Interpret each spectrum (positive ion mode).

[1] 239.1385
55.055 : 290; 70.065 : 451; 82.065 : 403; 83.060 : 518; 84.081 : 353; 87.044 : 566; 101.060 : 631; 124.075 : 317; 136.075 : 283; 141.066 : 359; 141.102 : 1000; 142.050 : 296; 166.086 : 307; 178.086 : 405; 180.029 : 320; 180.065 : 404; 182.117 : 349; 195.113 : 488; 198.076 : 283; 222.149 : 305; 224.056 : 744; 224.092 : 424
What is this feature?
Best ion formula, uncertain: C12H19N2O3+. A better scan would help confirm this. tR 0.6 min.
Annotated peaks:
  55.055 C4H7+ (loss of C8H12N2O3)
  70.065 C4H8N+ (loss of C8H11NO3)
  82.065 C5H8N+ (loss of C7H11NO3)
  83.060 C4H7N2+ (loss of C8H12O3)
  84.081 C5H10N+ (loss of C7H9NO3)
  87.044 C4H7O2+ (loss of C8H12N2O)
  101.060 C5H9O2+ (loss of C7H10N2O)
  124.075 C7H10NO+ (loss of C5H9NO2)
  136.075 C8H10NO+ (loss of C4H9NO2)
  141.066 C6H9N2O2+ (loss of C6H10O)
  141.102 C7H13N2O+ (loss of C5H6O2)
  142.050 C6H8NO3+ (loss of C6H11N)
  166.086 C9H12NO2+ (loss of C3H7NO)
  178.086 C10H12NO2+ (loss of C2H7NO)
  180.065 C9H10NO3+ (loss of C3H9N)
  182.117 C10H16NO2+ (loss of C2H3NO)
  195.113 C10H15N2O2+ (loss of C2H4O)

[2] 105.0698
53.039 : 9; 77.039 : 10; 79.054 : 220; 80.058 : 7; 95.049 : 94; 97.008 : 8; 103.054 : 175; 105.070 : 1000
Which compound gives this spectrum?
The ion is C8H9+. tR 0.6 min.

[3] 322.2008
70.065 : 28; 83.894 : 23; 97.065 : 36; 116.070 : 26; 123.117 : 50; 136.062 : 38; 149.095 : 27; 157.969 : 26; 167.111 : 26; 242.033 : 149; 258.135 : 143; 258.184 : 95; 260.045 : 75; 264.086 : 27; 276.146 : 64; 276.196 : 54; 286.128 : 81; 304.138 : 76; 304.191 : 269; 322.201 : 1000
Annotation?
The ion is C18H28NO4+. tR 0.6 min.

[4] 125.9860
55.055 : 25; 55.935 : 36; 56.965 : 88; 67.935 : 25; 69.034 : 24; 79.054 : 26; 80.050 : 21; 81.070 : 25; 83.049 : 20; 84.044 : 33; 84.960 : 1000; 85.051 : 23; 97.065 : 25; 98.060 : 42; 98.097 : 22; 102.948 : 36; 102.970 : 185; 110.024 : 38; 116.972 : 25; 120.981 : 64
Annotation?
Reads as calcium adduct ion (CaC3H4NO2+). tR 0.7 min.

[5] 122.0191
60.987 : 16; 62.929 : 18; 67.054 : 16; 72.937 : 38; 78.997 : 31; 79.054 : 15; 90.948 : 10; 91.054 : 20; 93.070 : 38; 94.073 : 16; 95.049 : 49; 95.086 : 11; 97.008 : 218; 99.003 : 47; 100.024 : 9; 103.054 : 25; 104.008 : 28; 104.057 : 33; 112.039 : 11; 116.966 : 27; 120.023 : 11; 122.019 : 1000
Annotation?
Precursor loses H2O to 104.008. tR 0.6 min.

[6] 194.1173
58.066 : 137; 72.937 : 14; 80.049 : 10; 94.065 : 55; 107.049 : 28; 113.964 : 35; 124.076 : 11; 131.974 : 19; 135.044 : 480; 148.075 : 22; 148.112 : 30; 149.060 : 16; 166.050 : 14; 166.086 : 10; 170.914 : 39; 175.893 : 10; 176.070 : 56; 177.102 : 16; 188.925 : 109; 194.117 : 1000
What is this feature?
[M]+ of C11H16NO2; best candidate, uncertain: (4-carboxyphenyl)methyl-trimethylazanium, C[N+](C)(C)Cc1ccc(C(=O)O)cc1. tR 0.6 min.
Ranked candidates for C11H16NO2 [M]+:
  64% (4-carboxyphenyl)methyl-trimethylazanium, C[N+](C)(C)Cc1ccc(C(=O)O)cc1
  3% (3-carboxyphenyl)methyl-trimethylazanium, C[N+](C)(C)Cc1cccc(C(=O)O)c1
  33% something else
Annotated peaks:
  58.066 C3H8N+ (loss of C8H8O2)
  94.065 C6H8N+ (loss of C5H8O2)
  107.049 C7H7O+ (loss of C4H9NO)
  135.044 C8H7O2+ (loss of C3H9N)
  148.075 C9H10NO+ (loss of C2H6O)
  148.112 C10H14N+ (loss of CH2O2)
  194.117 precursor

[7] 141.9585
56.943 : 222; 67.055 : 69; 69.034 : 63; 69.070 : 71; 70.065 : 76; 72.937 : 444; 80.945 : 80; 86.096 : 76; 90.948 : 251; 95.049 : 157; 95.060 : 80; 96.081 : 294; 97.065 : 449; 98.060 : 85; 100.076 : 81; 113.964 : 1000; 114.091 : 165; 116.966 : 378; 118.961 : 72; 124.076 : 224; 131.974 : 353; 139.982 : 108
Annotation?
Reads as iron adduct ion (FeC3H4NO2+). tR 0.6 min.

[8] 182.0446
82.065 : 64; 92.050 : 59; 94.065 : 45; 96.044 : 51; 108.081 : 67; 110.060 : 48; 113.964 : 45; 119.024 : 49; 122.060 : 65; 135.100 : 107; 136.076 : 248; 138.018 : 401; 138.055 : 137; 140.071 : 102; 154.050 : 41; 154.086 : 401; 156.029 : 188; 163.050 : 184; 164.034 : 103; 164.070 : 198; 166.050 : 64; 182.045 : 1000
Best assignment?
Best ion formula, uncertain: C8H8NO4+. tR 0.6 min.

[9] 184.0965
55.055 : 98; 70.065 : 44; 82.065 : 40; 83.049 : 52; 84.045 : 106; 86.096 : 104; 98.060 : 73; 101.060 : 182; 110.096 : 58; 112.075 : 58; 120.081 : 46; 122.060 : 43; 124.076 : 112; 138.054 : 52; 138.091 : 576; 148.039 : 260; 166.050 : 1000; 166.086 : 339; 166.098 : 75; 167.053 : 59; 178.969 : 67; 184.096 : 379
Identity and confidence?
The ion is C9H14NO3+. May be an in-source fragment. tR 0.5 min.
Annotated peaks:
  55.055 C4H7+ (loss of C5H7NO3)
  70.065 C4H8N+ (loss of C5H6O3)
  83.049 C5H7O+ (loss of C4H7NO2)
  84.045 C4H6NO+ (loss of C5H8O2)
  86.096 C5H12N+ (loss of C4H2O3)
  98.060 C5H8NO+ (loss of C4H6O2)
  101.060 C5H9O2+ (loss of C4H5NO)
  110.096 C7H12N+ (loss of C2H2O3)
  112.075 C6H10NO+ (loss of C3H4O2)
  120.081 C8H10N+ (loss of CH2O2 + H2O)
  122.060 C7H8NO+ (loss of C2H6O2)
  124.076 C7H10NO+ (loss of C2H4O2)
  138.054 C7H8NO2+ (loss of C2H6O)
  138.091 C8H12NO+ (loss of CH2O2)
  166.086 C9H12NO2+ (loss of H2O)
  184.096 precursor

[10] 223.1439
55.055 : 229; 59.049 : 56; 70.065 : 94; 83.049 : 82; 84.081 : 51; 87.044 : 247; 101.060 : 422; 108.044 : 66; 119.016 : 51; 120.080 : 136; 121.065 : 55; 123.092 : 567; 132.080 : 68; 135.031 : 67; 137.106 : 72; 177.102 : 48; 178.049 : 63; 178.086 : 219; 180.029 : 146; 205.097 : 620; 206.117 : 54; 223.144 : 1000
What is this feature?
Best ion formula, uncertain: C12H19N2O2+. tR 0.5 min.
Annotated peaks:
  55.055 C4H7+ (loss of C8H12N2O2)
  59.049 C3H7O+ (loss of C9H12N2O)
  70.065 C4H8N+ (loss of C8H11NO2)
  83.049 C5H7O+ (loss of C7H12N2O)
  84.081 C5H10N+ (loss of C7H9NO2)
  87.044 C4H7O2+ (loss of C8H12N2)
  101.060 C5H9O2+ (loss of C7H10N2)
  108.044 C6H6NO+ (loss of C6H13NO)
  120.080 C8H10N+ (loss of C4H9NO2)
  121.065 C8H9O+ (loss of C4H10N2O)
  123.092 C7H11N2+ (loss of C5H8O2)
  132.080 C9H10N+ (loss of C3H9NO2)
  135.031 C7H5NO2+•
  137.106 C8H13N2+ (loss of C4H6O2)
  177.102 C10H13N2O+ (loss of C2H6O)
  178.086 C10H12NO2+ (loss of C2H7N)
  206.117 C12H16NO2+ (loss of NH3)
  223.144 precursor

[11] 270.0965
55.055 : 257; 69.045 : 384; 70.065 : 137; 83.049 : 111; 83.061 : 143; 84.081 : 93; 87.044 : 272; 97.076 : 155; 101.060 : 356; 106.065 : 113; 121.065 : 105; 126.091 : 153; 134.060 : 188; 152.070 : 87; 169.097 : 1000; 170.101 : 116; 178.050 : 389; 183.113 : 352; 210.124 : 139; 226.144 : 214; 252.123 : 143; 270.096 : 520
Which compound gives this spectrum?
Fragments with one fitting formula: 152.070 C8H10NO2+, 126.091 C7H12NO+, 121.065 C8H9O+, 106.065 C7H8N+, 101.060 C5H9O2+, 97.076 C5H9N2+, 87.044 C4H7O2+, 84.081 C5H10N+, 83.061 C4H7N2+, 83.049 C5H7O+, 70.065 C4H8N+, 69.045 C3H5N2+, 55.055 C4H7+. tR 0.5 min.

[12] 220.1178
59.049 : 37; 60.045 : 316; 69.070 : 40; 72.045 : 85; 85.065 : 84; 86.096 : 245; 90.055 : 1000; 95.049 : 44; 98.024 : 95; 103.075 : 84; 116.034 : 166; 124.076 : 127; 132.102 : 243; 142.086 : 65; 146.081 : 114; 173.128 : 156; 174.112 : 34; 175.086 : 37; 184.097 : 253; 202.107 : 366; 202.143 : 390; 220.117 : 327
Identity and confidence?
[M+H]+ of C9H17NO5, probably pantothenic acid, CC(C)(CO)C(O)C(=O)NCCC(=O)O. tR 0.5 min.
Ranked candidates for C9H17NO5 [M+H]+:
  82% pantothenic acid, CC(C)(CO)C(O)C(=O)NCCC(=O)O
  18% something else
Annotated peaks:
  60.045 C2H6NO+ (loss of C7H12O4)
  72.045 C3H6NO+ (loss of C6H12O4)
  85.065 C5H9O+ (loss of C4H9NO4)
  86.096 C5H12N+ (loss of C4H6O5)
  90.055 C3H8NO2+ (loss of C6H10O3)
  95.049 C6H7O+ (loss of C3H11NO4)
  98.024 C4H4NO2+ (loss of C5H14O3)
  103.075 C5H11O2+ (*C(O)C(C)(C)CO)
  116.034 C4H6NO3+ (*C(=O)NCCC(=O)O)
  124.076 C7H10NO+ (loss of C2H8O4)
  132.102 C6H14NO2+ (loss of C3H4O3)
  142.086 C7H12NO2+ (loss of C2H6O3)
  146.081 C6H12NO3+ (*NC(=O)C(O)C(C)(C)CO)
  184.097 C9H14NO3+ (loss of 2 H2O)
  202.107 C9H16NO4+ (loss of H2O)
  220.117 precursor

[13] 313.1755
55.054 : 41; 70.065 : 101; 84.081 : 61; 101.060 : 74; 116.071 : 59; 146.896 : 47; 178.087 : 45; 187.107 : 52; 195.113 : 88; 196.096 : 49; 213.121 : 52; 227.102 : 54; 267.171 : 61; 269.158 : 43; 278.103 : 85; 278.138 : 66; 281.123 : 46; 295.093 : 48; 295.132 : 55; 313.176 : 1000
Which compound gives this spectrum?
Best ion formula, uncertain: C15H25N2O5+. tR 0.6 min.
Ranked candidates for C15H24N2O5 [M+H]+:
  34% CC(C)(C)OC(=O)N1CCCC1C(=O)N1CCCC1C(=O)O
  66% something else
Annotated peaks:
  55.054 C4H7+
  70.065 C4H8N+
  84.081 C5H10N+
  101.060 C5H9O2+
  116.071 C5H10NO2+ (loss of C10H15NO3)
  178.087 C10H12NO2+ (loss of C5H13NO3)
  187.107 C8H15N2O3+ (loss of C7H10O2)
  195.113 C10H15N2O2+ (loss of C5H10O3)
  196.096 C10H14NO3+ (loss of C5H11NO2)
  227.102 C10H15N2O4+ (loss of C5H10O)
  267.171 C14H23N2O3+ (loss of CH2O2)
  278.138 C15H20NO4+ (loss of H2O + NH3)
  313.176 precursor

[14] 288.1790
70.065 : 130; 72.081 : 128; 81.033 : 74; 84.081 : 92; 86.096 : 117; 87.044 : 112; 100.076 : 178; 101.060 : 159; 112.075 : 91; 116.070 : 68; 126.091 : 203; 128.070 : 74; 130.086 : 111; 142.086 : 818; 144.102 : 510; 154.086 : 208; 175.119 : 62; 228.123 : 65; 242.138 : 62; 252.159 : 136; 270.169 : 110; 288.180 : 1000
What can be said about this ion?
Best ion formula, uncertain: C14H26NO5+. A better scan would help confirm this. tR 0.5 min.
Annotated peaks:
  70.065 C4H8N+
  72.081 C4H10N+
  81.033 C5H5O+
  84.081 C5H10N+
  86.096 C5H12N+
  87.044 C4H7O2+
  100.076 C5H10NO+ (loss of C9H16O4)
  101.060 C5H9O2+ (loss of C9H17NO3)
  112.075 C6H10NO+ (loss of C8H16O4)
  116.070 C5H10NO2+ (loss of C9H16O3)
  126.091 C7H12NO+ (loss of C7H14O4)
  128.070 C6H10NO2+ (loss of C8H16O3)
  130.086 C6H12NO2+ (loss of C8H14O3)
  142.086 C7H12NO2+ (loss of C7H14O3)
  144.102 C7H14NO2+ (loss of C7H12O3)
  154.086 C8H12NO2+ (loss of C6H14O3)
  228.123 C11H18NO4+ (loss of C3H8O)
  242.138 C12H20NO4+ (loss of C2H6O)
  252.159 C14H22NO3+ (loss of 2 H2O)
  270.169 C14H24NO4+ (loss of H2O)
  288.180 precursor

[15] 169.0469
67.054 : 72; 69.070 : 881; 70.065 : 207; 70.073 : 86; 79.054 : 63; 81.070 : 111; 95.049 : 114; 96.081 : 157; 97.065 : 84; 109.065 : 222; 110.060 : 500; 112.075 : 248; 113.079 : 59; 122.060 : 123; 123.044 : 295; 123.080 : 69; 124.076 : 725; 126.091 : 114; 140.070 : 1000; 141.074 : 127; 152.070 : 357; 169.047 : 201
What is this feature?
Fragments with one fitting formula: 97.065 C6H9O+, 69.070 C5H9+, 67.054 C5H7+. tR 0.7 min.

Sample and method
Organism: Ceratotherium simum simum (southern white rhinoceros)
Mass spectrometer: Q Exactive
Study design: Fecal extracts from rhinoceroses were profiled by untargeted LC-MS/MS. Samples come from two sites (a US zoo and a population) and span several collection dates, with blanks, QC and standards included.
This injection: method: C18 reverse phase, positive ESI, Q Exactive; sex: female; setting: zoo; latitude and longitude as deposited: 32.88 N, 117.23 W; health: healthy; material: feces; extract: methanol-water (1:1)
Study: SD Zoo - Rhino fecal samples 2019
